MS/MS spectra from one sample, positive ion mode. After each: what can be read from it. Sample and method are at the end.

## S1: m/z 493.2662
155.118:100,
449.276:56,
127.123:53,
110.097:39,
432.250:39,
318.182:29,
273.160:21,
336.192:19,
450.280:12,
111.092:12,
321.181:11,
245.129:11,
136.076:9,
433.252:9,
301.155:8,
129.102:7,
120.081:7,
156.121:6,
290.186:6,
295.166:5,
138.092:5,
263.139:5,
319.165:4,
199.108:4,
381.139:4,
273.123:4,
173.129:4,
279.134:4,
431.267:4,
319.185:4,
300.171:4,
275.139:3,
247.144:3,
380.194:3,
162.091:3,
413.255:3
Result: Formula candidates: C24H37N4O7+ 0.29. Mass differences fit CO2 to 449.276. By mass alone: 155.118 C8H15N2O+, 136.076 C8H10NO+, 127.123 C7H15N2+, 111.092 C6H11N2+, 110.097 C7H12N+. Retention 150 s.

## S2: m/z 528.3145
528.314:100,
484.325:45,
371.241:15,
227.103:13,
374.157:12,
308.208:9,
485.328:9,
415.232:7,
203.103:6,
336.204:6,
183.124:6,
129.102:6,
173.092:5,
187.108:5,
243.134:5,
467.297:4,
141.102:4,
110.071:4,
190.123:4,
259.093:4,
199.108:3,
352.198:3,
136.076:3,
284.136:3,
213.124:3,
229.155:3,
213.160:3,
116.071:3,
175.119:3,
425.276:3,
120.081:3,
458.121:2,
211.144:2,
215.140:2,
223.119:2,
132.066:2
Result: Mass differences fit CO2 to 484.325. By mass alone: 173.092 C7H13N2O3+, 141.102 C7H13N2O+, 136.076 C8H10NO+, 132.066 C5H10NO3+, 116.071 C5H10NO2+, 110.071 C5H8N3+. Retention 159 s.

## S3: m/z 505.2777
461.287:100 <C23H37N6O4+>,
175.119:47 <C6H15N4O2+>,
259.181:26 <C16H23N2O+>,
462.291:19,
287.176:10 <C17H23N2O2+>,
444.261:8 <C23H34N5O4+>,
158.093:8 <C6H12N3O2+>,
146.097:7 <C10H12N+>,
400.235:7 <C21H30N5O3+>,
322.188:6 <C15H24N5O3+>,
331.177:6 <C17H23N4O3+>,
418.245:5 <C21H32N5O4+>,
233.165:4 <C14H21N2O+>,
305.161:3,
261.160:3,
120.081:3,
260.184:3,
116.071:3,
112.112:3,
112.087:2,
103.039:2,
176.123:2,
505.277:2 <C24H37N6O6+ precursor>,
129.102:1,
304.203:1,
201.135:1,
113.071:1,
115.087:1,
235.119:1,
130.098:1,
188.143:1
Result: C24H37N6O6+; most likely C24H36N6O6 as [M+H]+. No structure assigned. Confidence 0.88. Retention 163 s.

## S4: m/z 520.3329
133.086:100 <C6H13O3+>,
177.112:26 <C8H17O4+>,
358.198:21,
233.129:15,
136.076:15,
227.103:15,
261.124:11,
243.134:10,
129.102:8,
229.155:8,
120.081:7,
477.283:7,
279.134:7,
263.139:6,
132.066:5,
116.071:5,
199.108:5,
183.149:5,
390.166:5,
245.140:5,
340.187:4,
230.159:4,
215.139:4,
503.307:4,
293.114:4,
131.070:4,
239.139:4,
159.092:3,
213.123:3,
134.089:3,
169.133:3,
221.139:3,
102.055:3,
357.214:3,
110.072:3,
141.102:3
Result: [M+NH4]+ of C22H46O12; probably undecaethylene glycol, OCCOCCOCCOCCOCCOCCOCCOCCOCCOCCOCCO or a near isomer. Class: Organooxygen compounds. Confidence 0.76. Retention 164 s.
Ranked candidates for C22H46O12 [M+NH4]+: undecaethylene glycol, OCCOCCOCCOCCOCCOCCOCCOCCOCCOCCOCCO: 0.38; something else: 0.62

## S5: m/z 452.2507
234.124:100 <C12H16N3O2+>,
249.171:93 <C13H21N4O+>,
277.166:41 <C14H21N4O2+>,
295.177:37 <C14H23N4O3+>,
408.261:12 <C20H34N5O4+>,
110.071:11 <C5H8N3+>,
235.128:8,
250.175:8,
347.208:7 <C18H27N4O3+>,
136.087:6 <C7H10N3+>,
269.161:6 <C12H21N4O3+>,
164.082:5 <C8H10N3O+>,
278.170:4,
112.112:3,
213.124:3,
296.180:3,
409.264:2,
221.176:2,
251.151:2,
390.251:2,
182.093:2,
231.161:2,
178.134:1,
190.134:1,
337.224:1,
204.150:1,
119.060:1
Result: Ion formula probably C21H34N5O6+. Confidence 0.60. Retention 170 s.

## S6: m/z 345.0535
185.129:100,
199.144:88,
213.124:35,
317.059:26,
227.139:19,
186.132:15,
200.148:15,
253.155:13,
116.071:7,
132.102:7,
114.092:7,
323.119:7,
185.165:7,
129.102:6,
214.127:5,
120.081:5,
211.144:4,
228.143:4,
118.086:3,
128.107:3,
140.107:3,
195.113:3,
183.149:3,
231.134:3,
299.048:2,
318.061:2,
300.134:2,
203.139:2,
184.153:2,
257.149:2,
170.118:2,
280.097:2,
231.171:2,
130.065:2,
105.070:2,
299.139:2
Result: Mass differences fit CO to 317.059. By mass alone: 132.102 C6H14NO2+, 116.071 C5H10NO2+, 114.092 C6H12NO+. Retention 169 s.

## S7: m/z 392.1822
136.076:100 <C8H10NO+>,
211.108:86 <C10H15N2O3+>,
203.103:48 <C8H15N2O4+>,
182.081:47 <C9H12NO3+>,
165.055:32 <C9H9O3+>,
120.081:25,
169.097:19 <C8H13N2O2+>,
149.023:17 <C8H5O3+>,
132.066:12 <C5H10NO3+>,
116.071:9 <C5H10NO2+>,
166.086:8 <C9H12NO2+>,
212.111:6,
289.155:6 <C16H21N2O3+>,
183.113:6 <C9H15N2O2+>,
141.102:6 <C7H13N2O+>,
129.102:6,
209.092:6 <C10H13N2O3+>,
137.079:6,
119.049:5 <C8H7O+>,
148.061:4 <C5H10NO4+>,
218.082:4 <C12H12NO3+>,
273.181:4,
204.107:4,
110.071:4,
205.098:4,
142.086:3,
245.166:3,
188.070:3,
114.055:3,
146.096:3,
392.183:3 <C19H26N3O6+ precursor>,
146.060:3,
263.139:3,
104.053:3,
167.034:3,
181.097:3
Result: C19H26N3O6+; most likely C19H25N3O6 as [M+H]+. No structure assigned. Confidence 0.76. Retention 164 s.

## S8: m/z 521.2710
477.283:100 <C23H37N6O5+>,
521.272:43 <C24H37N6O7+ precursor>,
364.198:28 <C17H26N5O4+>,
183.124:21 <C8H15N4O+>,
358.198:18 <C16H28N3O6+>,
478.285:18,
227.103:17 <C10H15N2O4+>,
460.256:14 <C23H34N5O5+>,
301.166:13 <C16H21N4O2+>,
418.234:13 <C22H32N3O5+>,
141.102:12 <C7H13N2O+>,
233.129:10 <C13H17N2O2+>,
261.123:10 <C14H17N2O3+>,
136.076:8 <C8H10NO+>,
229.155:8 <C11H21N2O3+>,
199.108:8 <C9H15N2O3+>,
321.181:7 <C17H25N2O4+>,
243.134:7 <C11H19N2O4+>,
286.119:6 <C15H16N3O3+>,
329.161:6 <C17H21N4O3+>,
231.113:5 <C13H15N2O2+>,
259.144:5 <C15H19N2O2+>,
279.134:5 <C14H19N2O4+>,
120.081:5,
133.086:4,
346.188:4 <C17H24N5O3+>,
166.098:4,
259.108:4,
112.087:4,
213.124:4,
258.125:3,
102.055:3,
390.174:3,
129.102:3,
365.201:3,
461.259:3
Result: Ion formula probably C24H37N6O7+. A better scan would help confirm this. Confidence 0.80. Retention 167 s.

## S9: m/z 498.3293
129.102:100,
228.171:23 <C11H22N3O2+>,
244.166:19 <C11H22N3O3+>,
498.330:17 <C24H44N5O6+ precursor>,
242.186:10 <C12H24N3O2+>,
255.171:5 <C13H23N2O3+>,
130.106:5,
116.071:3,
110.071:3,
226.155:3,
183.150:2,
401.277:2,
229.174:2,
156.077:2,
245.169:2,
136.076:2,
120.081:1,
227.139:1,
147.113:1,
229.155:1,
209.129:1,
215.139:1,
383.266:1
Result: Composition C24H44N5O6+; not identified further. A better scan would help confirm this. Confidence 0.92. Retention 151 s.

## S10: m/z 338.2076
167.154:100 <C10H19N2+>,
223.144:83 <C12H19N2O2+>,
195.149:75 <C11H19N2O+>,
128.071:14 <C6H10NO2+>,
241.155:12 <C12H21N2O3+>,
224.148:7,
168.158:6,
338.207:6 <C17H28N3O4+ precursor>,
196.153:5,
120.081:2,
185.092:1,
129.102:1,
100.076:1,
144.102:1
Result: C17H28N3O4+; most likely C17H27N3O4 as [M+H]+. No structure assigned. Class: Carboxylic acids and derivatives. Confidence 0.89. Retention 149 s.

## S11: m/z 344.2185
185.129:100 <C9H17N2O2+>,
213.123:35 <C10H17N2O3+>,
199.144:17 <C10H19N2O2+>,
186.132:6,
227.139:4 <C11H19N2O3+>,
132.102:4,
214.127:2,
185.165:2,
231.170:2,
317.058:2,
129.102:2,
253.155:1,
200.148:1
Result: Ion formula probably C16H30N3O5+. Another ion of the same compound would help confirm this. Confidence 0.75. Retention 172 s.

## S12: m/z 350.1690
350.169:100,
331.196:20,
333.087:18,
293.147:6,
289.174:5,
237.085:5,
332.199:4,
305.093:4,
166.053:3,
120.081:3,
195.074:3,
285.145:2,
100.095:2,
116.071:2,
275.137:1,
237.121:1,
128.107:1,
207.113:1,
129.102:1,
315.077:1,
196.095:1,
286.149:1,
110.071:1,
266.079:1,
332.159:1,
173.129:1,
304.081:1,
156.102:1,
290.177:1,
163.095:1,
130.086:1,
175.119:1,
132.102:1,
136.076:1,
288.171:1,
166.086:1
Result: Ion formula probably C15H25N3NaO5+. A better scan would help confirm this. Retention 148 s.

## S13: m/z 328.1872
173.092:100 <C7H13N2O3+>,
169.134:26 <C9H17N2O+>,
282.099:12,
197.129:11 <C10H17N2O2+>,
174.096:4,
128.107:4 <C7H14NO+>,
229.155:3,
183.149:3,
184.153:2,
116.071:2,
231.171:2,
156.102:1,
283.102:1,
170.137:1,
212.148:1,
211.144:1
Result: C15H26N3O5+; most likely C15H25N3O5 as [M+H]+. No structure assigned. A better scan would help confirm this. Confidence 0.88. Retention 147 s.
Ranked candidates for C15H25N3O5 [M+H]+: CCC(C)C(NC(=O)C1CCCN1C(=O)CNC(C)=O)C(=O)O (in silico): 0.11; something else: 0.89

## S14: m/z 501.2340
201.139:100 <C13H17N2+>,
257.129:68 <C15H17N2O2+>,
229.134:61 <C14H17N2O+>,
257.114:23 <C11H17N2O5+>,
132.081:18 <C9H10N+>,
202.142:8,
258.132:7,
129.102:7,
230.137:6,
229.155:6 <C11H21N2O3+>,
404.182:6 <C20H26N3O6+>,
346.161:4 <C14H24N3O7+>,
227.103:4 <C10H15N2O4+>,
501.235:4 <C25H33N4O7+ precursor>,
197.129:3,
245.113:3,
136.076:3,
258.117:3,
203.103:2,
120.081:2,
116.071:2,
199.108:2,
171.113:2,
142.123:2,
197.092:2,
147.076:2,
183.113:2,
286.176:2,
213.123:2,
270.182:2,
155.082:2,
211.108:2,
175.119:1,
215.140:1,
183.149:1,
226.118:1
Result: Ion formula probably C25H33N4O7+. Confidence 0.59. Retention 156 s.

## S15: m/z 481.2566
481.257:100 <C25H33N6O4+ precursor>,
243.113:26 <C14H15N2O2+>,
215.118:22 <C13H15N2O+>,
334.189:21,
464.230:21 <C25H30N5O4+>,
120.081:8,
180.077:8 <C8H10N3O2+>,
408.192:7 <C23H26N3O4+>,
271.156:6 <C15H19N4O+>,
317.161:5 <C16H21N4O3+>,
169.109:5 <C7H13N4O+>,
465.233:5,
127.087:5 <C6H11N2O+>,
166.087:4 <C9H12NO2+>,
229.156:3 <C11H21N2O3+>,
129.102:3,
229.134:3 <C14H17N2O+>,
182.081:3 <C9H12NO3+>,
335.192:3,
152.082:3 <C7H10N3O+>,
112.087:3 <C5H10N3+>,
257.140:3 <C14H17N4O+>,
261.123:3 <C14H17N2O3+>,
422.209:3 <C24H28N3O4+>,
325.156:3 <C19H21N2O3+>,
244.117:3,
216.122:2,
110.072:2 <C5H8N3+>,
159.092:2 <C10H11N2+>,
285.135:2 <C15H17N4O2+>,
212.104:2 <C9H14N3O3+>,
116.071:2 <C5H10NO2+>,
175.087:2 <C10H11N2O+>,
285.124:2 <C16H17N2O3+>,
136.076:2 <C8H10NO+>,
272.140:2 <C15H18N3O2+>
Result: Ion formula probably C25H33N6O4+. Confidence 0.76. Retention 168 s.

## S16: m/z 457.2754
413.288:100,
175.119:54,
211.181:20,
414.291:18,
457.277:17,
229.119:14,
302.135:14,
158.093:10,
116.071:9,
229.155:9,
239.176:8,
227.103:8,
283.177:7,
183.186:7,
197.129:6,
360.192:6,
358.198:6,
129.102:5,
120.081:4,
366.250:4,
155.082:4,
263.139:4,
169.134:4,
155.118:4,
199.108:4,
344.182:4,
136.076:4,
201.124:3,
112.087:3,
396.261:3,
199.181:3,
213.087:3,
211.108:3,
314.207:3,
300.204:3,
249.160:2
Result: By mass alone: 158.093 C6H12N3O2+, 116.071 C5H10NO2+. Retention 158 s.

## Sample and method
Organism: Variovorax sp. GV035
Acquired on: Q Exactive
Study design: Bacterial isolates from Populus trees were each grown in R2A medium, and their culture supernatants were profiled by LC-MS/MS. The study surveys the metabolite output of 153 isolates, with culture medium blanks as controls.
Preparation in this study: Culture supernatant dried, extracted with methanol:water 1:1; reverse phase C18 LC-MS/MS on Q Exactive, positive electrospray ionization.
Sample metadata: material: culture supernatant; extract: methanol-water (1:1); strain: Variovorax sp. GV035; medium: R2A; method: C18 reverse phase, positive mode, Q Exactive
Data set: Populus trees 153 microbial isolates
Repository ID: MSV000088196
